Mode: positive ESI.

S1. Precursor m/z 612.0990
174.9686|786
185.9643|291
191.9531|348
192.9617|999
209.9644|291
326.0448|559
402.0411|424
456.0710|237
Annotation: Likely inorganic or metal-containing ion.

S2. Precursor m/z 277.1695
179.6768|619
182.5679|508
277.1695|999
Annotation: Ion formula C19H21N2+; adduct and structure open. A better scan would help confirm this. Some main peaks are unassigned, so the spectrum may be mixed.

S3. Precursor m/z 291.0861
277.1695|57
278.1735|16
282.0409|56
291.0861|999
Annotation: Ion formula C15H15O6+; adduct and structure open. A better scan would help confirm this.

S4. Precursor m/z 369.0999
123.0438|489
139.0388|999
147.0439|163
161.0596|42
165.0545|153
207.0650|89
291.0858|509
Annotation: Ion formula probably C17H21O7S+.
Candidates for C17H20O7S [M+H]+, with the chance of each: 0.10 OCCSC(c1ccc(O)c(O)c1)C(O)Cc1c(O)cc(O)cc1O; 0.90 not listed
Peak formulas, by exact mass: 291.0858 = C15H15O6+ (loss of C2H6OS); 207.0650 = C11H11O4+ (loss of C6H10O3S); 165.0545 = C9H9O3+; 161.0596 = C10H9O2+; 147.0439 = C9H7O2+; 139.0388 = C7H7O3+; 123.0438 = C7H7O2+

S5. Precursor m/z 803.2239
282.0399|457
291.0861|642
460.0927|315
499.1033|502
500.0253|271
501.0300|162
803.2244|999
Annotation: Ion formula C34H43O22+; adduct and structure open. A better scan would help confirm this.

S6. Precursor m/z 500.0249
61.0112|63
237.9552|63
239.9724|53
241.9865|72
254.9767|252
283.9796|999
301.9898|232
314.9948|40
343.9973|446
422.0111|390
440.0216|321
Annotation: Likely inorganic or metal-containing ion.

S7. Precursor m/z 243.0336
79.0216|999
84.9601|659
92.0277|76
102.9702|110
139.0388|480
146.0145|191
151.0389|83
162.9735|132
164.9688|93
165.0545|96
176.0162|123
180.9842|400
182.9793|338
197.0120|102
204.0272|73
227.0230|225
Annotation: Likely inorganic or metal-containing ion.

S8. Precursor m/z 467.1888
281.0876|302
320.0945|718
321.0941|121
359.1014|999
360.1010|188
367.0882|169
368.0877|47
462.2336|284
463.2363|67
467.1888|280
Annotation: Ion formula C21H32NaO10+; adduct and structure open. This ion alone may not settle the call. Some main peaks are unassigned, so the spectrum may be mixed.
